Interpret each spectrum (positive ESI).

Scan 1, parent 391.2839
149.0232,100 <C8H5O3+>; 309.2567,87 <C23H33+ (CH6O4 lost)>; 355.2629,52 <C24H35O2+ (2 H2O lost)>; 145.1010,36 <C11H13+>; 373.2735,24 <C24H37O3+ (H2O lost)>; 310.2602,22; 337.2518,21 <C24H33O+ (3 H2O lost)>; 356.2664,17; 149.1323,14 <C11H17+>; 213.1633,10 <C16H21+>
Call: Likely 12-Ketolithocholic acid, CC(CCC(=O)O)C1CCC2C3CCC4CC(O)CCC4(C)C3CC(=O)C12C or a close isomer (C24H38O4, [M+H]+). Class: Steroids and steroid derivatives. RT = 1.9 min.
Chance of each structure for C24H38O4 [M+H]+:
12-Ketolithocholic acid, CC(CCC(=O)O)C1CCC2C3CCC4CC(O)CCC4(C)C3CC(=O)C12C (0.29)
3beta-Hydroxy-11-oxo-5beta-cholan-24-oic Acid, CC(CCC(=O)O)C1CCC2C3CCC4CC(O)CCC4(C)C3C(=O)CC12C (0.12)
3alpha,7beta-Dihydroxy-5beta-chol-22-en-24-oic Acid, CC(C=CC(=O)O)C1CCC2C3C(O)CC4CC(O)CCC4(C)C3CCC12C (0.06)
7beta-Hydroxy-12-oxo-5beta-cholan-24-oic Acid, CC(CCC(=O)O)C1CCC2C3C(O)CC4CCCCC4(C)C3CC(=O)C12C (0.05)
none of these (0.48)

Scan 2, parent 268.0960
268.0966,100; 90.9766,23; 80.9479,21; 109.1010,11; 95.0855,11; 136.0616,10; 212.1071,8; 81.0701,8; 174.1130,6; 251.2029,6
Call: No formula scored well. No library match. RT = 2.0 min

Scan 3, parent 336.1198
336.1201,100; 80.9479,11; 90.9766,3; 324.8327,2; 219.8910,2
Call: Ion formula C18H19NNaO4+; adduct and structure open. Another ion of the same compound would help confirm this. RT = 2.0 min

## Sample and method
MS platform: Q Exactive
Sample metadata: method: C18 UHPLC, Q Exactive, positive mode; run type: blank
Dataset: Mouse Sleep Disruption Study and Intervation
